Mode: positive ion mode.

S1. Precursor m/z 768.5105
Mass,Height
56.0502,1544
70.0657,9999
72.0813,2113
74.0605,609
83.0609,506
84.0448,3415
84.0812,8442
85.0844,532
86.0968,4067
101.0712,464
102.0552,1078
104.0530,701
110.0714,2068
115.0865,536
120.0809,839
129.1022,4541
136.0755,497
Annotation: By mass alone: 120.0809 C8H10N+, 115.0865 C5H11N2O+, 110.0714 C5H8N3+, 102.0552 C4H8NO2+, 86.0968 C5H12N+, 84.0812 C5H10N+, 84.0448 C4H6NO+, 83.0609 C4H7N2+, 74.0605 C3H8NO+, 72.0813 C4H10N+, 70.0657 C4H8N+, 56.0502 C3H6N+. RT = 377 s

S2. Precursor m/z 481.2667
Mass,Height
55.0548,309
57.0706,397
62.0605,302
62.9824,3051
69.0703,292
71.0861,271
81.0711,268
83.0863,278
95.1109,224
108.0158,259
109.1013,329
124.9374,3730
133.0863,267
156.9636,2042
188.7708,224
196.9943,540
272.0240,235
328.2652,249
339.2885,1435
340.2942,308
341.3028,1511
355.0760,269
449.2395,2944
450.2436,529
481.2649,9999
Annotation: Losses from the precursor: CH4O to 449.2395. By mass alone: 133.0863 C6H13O3+, 109.1013 C8H13+, 83.0863 C6H11+, 71.0861 C5H11+, 69.0703 C5H9+, 62.0605 C2H8NO+, 57.0706 C4H9+, 55.0548 C4H7+. RT = 281 s

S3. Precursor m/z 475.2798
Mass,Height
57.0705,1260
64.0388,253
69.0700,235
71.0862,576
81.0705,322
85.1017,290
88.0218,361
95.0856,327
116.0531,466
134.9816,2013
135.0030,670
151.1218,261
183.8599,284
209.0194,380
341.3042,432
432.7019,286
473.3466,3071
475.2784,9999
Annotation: By mass alone: 95.0856 C7H11+, 85.1017 C6H13+, 81.0705 C6H9+, 71.0862 C5H11+, 69.0700 C5H9+, 57.0705 C4H9+. RT = 286 s

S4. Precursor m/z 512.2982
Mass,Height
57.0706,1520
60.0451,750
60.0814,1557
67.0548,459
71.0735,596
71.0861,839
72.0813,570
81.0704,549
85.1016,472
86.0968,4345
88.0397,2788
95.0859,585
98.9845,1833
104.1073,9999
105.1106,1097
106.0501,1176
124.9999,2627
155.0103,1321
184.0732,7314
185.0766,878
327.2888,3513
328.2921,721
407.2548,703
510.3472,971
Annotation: A weak lead: LPS 17:0, C23H46NO9P, [M+H]+. (p = 0.61). RT = 183 s.
Assigned peaks: 407.2548 C20H40O6P+; 327.2888 C20H39O3+; 184.0732 C5H15NO4P+; 155.0103 C3H8O5P+; 124.9999 C2H6O4P+; 106.0501 C3H8NO3+; 104.1073 C5H14NO+; 98.9845 H4O4P+; 95.0859 C7H11+; 88.0397 C3H6NO2+; 86.0968 C5H12N+; 85.1016 C6H13+; 81.0704 C6H9+; 72.0813 C4H10N+; 71.0861 C5H11+; 67.0548 C5H7+; 60.0814 C3H10N+; 60.0451 C2H6NO+; 57.0706 C4H9+

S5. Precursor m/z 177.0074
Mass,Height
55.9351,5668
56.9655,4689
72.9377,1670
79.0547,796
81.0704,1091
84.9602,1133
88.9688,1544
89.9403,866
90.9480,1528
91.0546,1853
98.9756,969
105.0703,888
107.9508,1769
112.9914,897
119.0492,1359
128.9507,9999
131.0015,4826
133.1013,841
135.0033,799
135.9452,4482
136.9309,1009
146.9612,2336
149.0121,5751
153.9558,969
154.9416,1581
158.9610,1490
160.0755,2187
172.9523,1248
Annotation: Likely iron adduct ion: FeC2H9N4O2+. (p = 0.94). RT = 450 s

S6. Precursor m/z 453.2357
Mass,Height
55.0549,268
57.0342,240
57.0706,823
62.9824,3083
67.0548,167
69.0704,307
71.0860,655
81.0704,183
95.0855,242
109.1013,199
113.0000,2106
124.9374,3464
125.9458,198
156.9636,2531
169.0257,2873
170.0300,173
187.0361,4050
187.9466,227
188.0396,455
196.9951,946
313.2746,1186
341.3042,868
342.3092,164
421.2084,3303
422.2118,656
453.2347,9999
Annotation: By mass alone: 95.0855 C7H11+, 71.0860 C5H11+, 69.0704 C5H9+, 57.0706 C4H9+, 57.0342 C3H5O+, 55.0549 C4H7+. RT = 237 s

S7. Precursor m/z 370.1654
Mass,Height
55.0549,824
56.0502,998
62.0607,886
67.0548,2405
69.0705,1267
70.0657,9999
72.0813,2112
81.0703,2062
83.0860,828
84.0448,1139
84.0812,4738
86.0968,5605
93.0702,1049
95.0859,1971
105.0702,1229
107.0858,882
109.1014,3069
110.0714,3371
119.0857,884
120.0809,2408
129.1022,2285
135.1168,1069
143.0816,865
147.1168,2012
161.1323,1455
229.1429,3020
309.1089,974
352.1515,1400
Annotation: By mass alone: 161.1323 C12H17+, 147.1168 C11H15+, 143.0816 C6H11N2O2+, 135.1168 C10H15+, 120.0809 C8H10N+, 119.0857 C9H11+, 110.0714 C5H8N3+, 109.1014 C8H13+, 107.0858 C8H11+, 105.0702 C8H9+, 95.0859 C7H11+, 93.0702 C7H9+, 86.0968 C5H12N+, 84.0812 C5H10N+, 84.0448 C4H6NO+, 83.0860 C6H11+, 81.0703 C6H9+, 72.0813 C4H10N+, 70.0657 C4H8N+, 69.0705 C5H9+, 67.0548 C5H7+, 62.0607 C2H8NO+, 56.0502 C3H6N+, 55.0549 C4H7+. RT = 138 s

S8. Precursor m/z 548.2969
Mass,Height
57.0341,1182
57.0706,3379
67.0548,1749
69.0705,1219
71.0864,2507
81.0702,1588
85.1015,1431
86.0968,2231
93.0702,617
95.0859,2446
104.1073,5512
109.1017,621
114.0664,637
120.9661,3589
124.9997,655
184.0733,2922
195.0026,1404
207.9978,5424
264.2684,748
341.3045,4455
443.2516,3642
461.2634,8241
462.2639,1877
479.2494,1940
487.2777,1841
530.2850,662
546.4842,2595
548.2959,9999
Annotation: Probably LPS 18:0, C24H48NO9P, as [M+Na]+. (p = 0.83). RT = 243 s.
Assigned peaks: 548.2959 precursor; 530.2850 C24H46NNaO8P+ loss of H2O; 461.2634 C21H43NaO7P+ loss of C3H5NO2; 341.3045 C21H41O3+; 264.2684 C18H34N+; 207.9978 C3H8NNaO6P+; 195.0026 C3H9NaO6P+; 109.1017 C8H13+; 104.1073 C5H14NO+; 95.0859 C7H11+; 93.0702 C7H9+; 86.0968 C5H12N+; 85.1015 C6H13+; 81.0702 C6H9+; 71.0864 C5H11+; 69.0705 C5H9+; 67.0548 C5H7+; 57.0706 C4H9+; 57.0341 C3H5O+

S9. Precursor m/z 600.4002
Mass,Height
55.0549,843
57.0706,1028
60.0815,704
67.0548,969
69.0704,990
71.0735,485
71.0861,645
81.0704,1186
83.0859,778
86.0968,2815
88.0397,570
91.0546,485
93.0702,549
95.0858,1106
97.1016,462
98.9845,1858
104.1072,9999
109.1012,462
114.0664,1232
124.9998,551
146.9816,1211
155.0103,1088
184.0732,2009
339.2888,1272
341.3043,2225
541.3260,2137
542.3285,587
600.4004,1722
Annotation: Probably LPC 22:1, C30H60NO7P, as [M+Na]+. (p = 0.90). RT = 192 s.
Assigned peaks: 600.4004 precursor; 541.3260 C27H51NaO7P+ loss of C3H9N; 341.3043 C21H41O3+; 146.9816 C2H5NaO4P+; 109.1012 C8H13+; 104.1072 C5H14NO+; 97.1016 C7H13+; 95.0858 C7H11+; 93.0702 C7H9+; 91.0546 C7H7+; 88.0397 C3H6NO2+; 86.0968 C5H12N+; 83.0859 C6H11+; 81.0704 C6H9+; 71.0861 C5H11+; 69.0704 C5H9+; 67.0548 C5H7+; 60.0815 C3H10N+; 57.0706 C4H9+; 55.0549 C4H7+

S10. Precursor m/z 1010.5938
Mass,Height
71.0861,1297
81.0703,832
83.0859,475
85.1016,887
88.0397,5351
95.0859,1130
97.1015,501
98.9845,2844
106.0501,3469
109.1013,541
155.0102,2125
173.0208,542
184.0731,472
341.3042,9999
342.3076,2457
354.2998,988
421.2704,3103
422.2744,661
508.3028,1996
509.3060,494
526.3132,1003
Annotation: By mass alone: 109.1013 C8H13+, 106.0501 C3H8NO3+, 97.1015 C7H13+, 95.0859 C7H11+, 88.0397 C3H6NO2+, 85.1016 C6H13+, 81.0703 C6H9+, 71.0861 C5H11+. RT = 191 s

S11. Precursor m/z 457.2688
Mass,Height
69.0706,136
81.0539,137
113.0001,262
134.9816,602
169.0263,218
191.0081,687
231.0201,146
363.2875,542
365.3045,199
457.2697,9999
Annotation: Ion C22H43NaO6P+, likely [M+Na]+ of C22H43O6P; structure open. (p = 0.81). RT = 235 s.
Assigned peaks: 457.2697 precursor; 365.3045 C21H42NaO3+ loss of CHO3P; 363.2875 C21H40NaO3+ loss of CH3O3P; 191.0081 C4H9NaO5P+; 134.9816 CH5NaO4P+; 69.0706 C5H9+

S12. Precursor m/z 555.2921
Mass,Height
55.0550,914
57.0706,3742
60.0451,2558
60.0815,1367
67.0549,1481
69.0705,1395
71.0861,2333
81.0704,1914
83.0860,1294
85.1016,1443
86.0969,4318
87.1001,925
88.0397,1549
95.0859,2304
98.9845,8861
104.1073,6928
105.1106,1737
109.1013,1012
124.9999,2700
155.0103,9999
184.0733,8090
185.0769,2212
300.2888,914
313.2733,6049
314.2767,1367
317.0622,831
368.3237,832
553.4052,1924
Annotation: By mass alone: 109.1013 C8H13+, 104.1073 C5H14NO+, 95.0859 C7H11+, 88.0397 C3H6NO2+, 86.0969 C5H12N+, 85.1016 C6H13+, 83.0860 C6H11+, 81.0704 C6H9+, 71.0861 C5H11+, 69.0705 C5H9+, 67.0549 C5H7+, 60.0815 C3H10N+, 60.0451 C2H6NO+, 57.0706 C4H9+, 55.0550 C4H7+. RT = 188 s

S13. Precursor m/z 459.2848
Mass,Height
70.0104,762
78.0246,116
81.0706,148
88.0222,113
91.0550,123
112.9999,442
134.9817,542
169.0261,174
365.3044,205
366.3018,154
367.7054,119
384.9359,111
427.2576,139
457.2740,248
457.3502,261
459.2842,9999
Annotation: Ion C22H45NaO6P+, likely [M+Na]+ of C22H45O6P; structure open. Another ion of the same compound would help confirm this. (p = 0.73). RT = 247 s.
Assigned peaks: 459.2842 precursor; 427.2576 C21H41NaO5P+ loss of CH4O; 365.3044 C21H42NaO3+ loss of CH3O3P; 134.9817 CH5NaO4P+; 91.0550 C7H7+; 81.0706 C6H9+

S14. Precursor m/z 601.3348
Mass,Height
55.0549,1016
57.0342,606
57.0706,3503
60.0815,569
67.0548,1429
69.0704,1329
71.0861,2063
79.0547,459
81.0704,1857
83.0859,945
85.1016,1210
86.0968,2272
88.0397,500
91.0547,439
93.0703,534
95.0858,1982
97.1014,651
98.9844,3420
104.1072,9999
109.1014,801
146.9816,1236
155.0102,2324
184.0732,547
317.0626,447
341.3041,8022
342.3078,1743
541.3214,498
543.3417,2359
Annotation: By mass alone: 109.1014 C8H13+, 104.1072 C5H14NO+, 97.1014 C7H13+, 95.0858 C7H11+, 93.0703 C7H9+, 86.0968 C5H12N+, 85.1016 C6H13+, 83.0859 C6H11+, 81.0704 C6H9+, 71.0861 C5H11+, 69.0704 C5H9+, 67.0548 C5H7+, 60.0815 C3H10N+, 57.0706 C4H9+, 57.0342 C3H5O+, 55.0549 C4H7+. RT = 197 s

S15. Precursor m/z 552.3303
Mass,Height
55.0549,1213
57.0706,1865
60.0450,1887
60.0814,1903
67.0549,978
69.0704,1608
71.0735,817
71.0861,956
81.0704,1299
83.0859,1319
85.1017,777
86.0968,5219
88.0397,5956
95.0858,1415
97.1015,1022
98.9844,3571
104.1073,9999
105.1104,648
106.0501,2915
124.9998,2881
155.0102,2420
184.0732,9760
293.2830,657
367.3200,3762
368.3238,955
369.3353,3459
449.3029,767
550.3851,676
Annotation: A weak lead: LPS 20:1, C26H50NO9P, [M+H]+. (p = 0.59). RT = 196 s.
Assigned peaks: 449.3029 C23H46O6P+; 369.3353 C23H45O3+; 367.3200 C23H43O3+; 293.2830 C20H37O+; 184.0732 C5H15NO4P+; 155.0102 C3H8O5P+; 124.9998 C2H6O4P+; 106.0501 C3H8NO3+; 104.1073 C5H14NO+; 98.9844 H4O4P+; 97.1015 C7H13+; 95.0858 C7H11+; 88.0397 C3H6NO2+; 86.0968 C5H12N+; 85.1017 C6H13+; 83.0859 C6H11+; 81.0704 C6H9+; 71.0861 C5H11+; 69.0704 C5H9+; 67.0549 C5H7+; 60.0814 C3H10N+; 60.0450 C2H6NO+; 57.0706 C4H9+; 55.0549 C4H7+

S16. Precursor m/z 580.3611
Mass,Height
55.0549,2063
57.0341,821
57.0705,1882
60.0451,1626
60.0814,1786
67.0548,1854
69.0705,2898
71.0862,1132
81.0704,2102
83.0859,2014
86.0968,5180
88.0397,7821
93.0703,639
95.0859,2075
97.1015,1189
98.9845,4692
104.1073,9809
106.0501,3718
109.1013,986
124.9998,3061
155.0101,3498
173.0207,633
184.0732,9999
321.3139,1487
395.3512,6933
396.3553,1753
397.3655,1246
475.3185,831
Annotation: A weak lead: LPS 22:1, C28H54NO9P, [M+H]+. (p = 0.53). RT = 205 s.
Assigned peaks: 475.3185 C25H48O6P+; 395.3512 C25H47O3+; 184.0732 C5H15NO4P+; 173.0207 C3H10O6P+; 155.0101 C3H8O5P+; 124.9998 C2H6O4P+; 109.1013 C8H13+; 106.0501 C3H8NO3+; 104.1073 C5H14NO+; 98.9845 H4O4P+; 97.1015 C7H13+; 95.0859 C7H11+; 93.0703 C7H9+; 88.0397 C3H6NO2+; 86.0968 C5H12N+; 83.0859 C6H11+; 81.0704 C6H9+; 71.0862 C5H11+; 69.0705 C5H9+; 67.0548 C5H7+; 60.0814 C3H10N+; 60.0451 C2H6NO+; 57.0705 C4H9+; 57.0341 C3H5O+; 55.0549 C4H7+

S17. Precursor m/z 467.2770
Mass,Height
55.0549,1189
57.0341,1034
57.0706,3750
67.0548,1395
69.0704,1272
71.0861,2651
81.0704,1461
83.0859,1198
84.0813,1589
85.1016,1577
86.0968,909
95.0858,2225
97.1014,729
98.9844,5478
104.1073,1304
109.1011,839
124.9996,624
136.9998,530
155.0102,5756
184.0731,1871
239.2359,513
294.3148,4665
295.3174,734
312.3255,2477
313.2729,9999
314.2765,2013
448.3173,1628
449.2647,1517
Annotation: By mass alone: 109.1011 C8H13+, 104.1073 C5H14NO+, 97.1014 C7H13+, 95.0858 C7H11+, 86.0968 C5H12N+, 85.1016 C6H13+, 84.0813 C5H10N+, 83.0859 C6H11+, 81.0704 C6H9+, 71.0861 C5H11+, 69.0704 C5H9+, 67.0548 C5H7+, 57.0706 C4H9+, 57.0341 C3H5O+, 55.0549 C4H7+. RT = 197 s

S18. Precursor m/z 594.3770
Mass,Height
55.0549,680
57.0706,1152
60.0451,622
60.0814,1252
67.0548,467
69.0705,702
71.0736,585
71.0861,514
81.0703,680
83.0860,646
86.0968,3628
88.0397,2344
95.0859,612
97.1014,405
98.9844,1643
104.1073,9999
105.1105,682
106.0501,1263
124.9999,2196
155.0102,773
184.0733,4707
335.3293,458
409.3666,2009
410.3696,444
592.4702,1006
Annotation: A weak lead: LPS 23:1, C29H56NO9P, [M+H]+. (p = 0.54). RT = 207 s.
Assigned peaks: 409.3666 C26H49O3+; 184.0733 C5H15NO4P+; 155.0102 C3H8O5P+; 124.9999 C2H6O4P+; 106.0501 C3H8NO3+; 104.1073 C5H14NO+; 98.9844 H4O4P+; 97.1014 C7H13+; 95.0859 C7H11+; 88.0397 C3H6NO2+; 86.0968 C5H12N+; 83.0860 C6H11+; 81.0703 C6H9+; 71.0861 C5H11+; 69.0705 C5H9+; 67.0548 C5H7+; 60.0814 C3H10N+; 60.0451 C2H6NO+; 57.0706 C4H9+; 55.0549 C4H7+

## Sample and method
Source: Mus musculus
Acquired on: Q Exactive Plus
Health: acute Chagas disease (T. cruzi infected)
Treatment: vehicle
Material: large intestine tissue
Time: 10 days of treatment
Intestine segment position: B
Study: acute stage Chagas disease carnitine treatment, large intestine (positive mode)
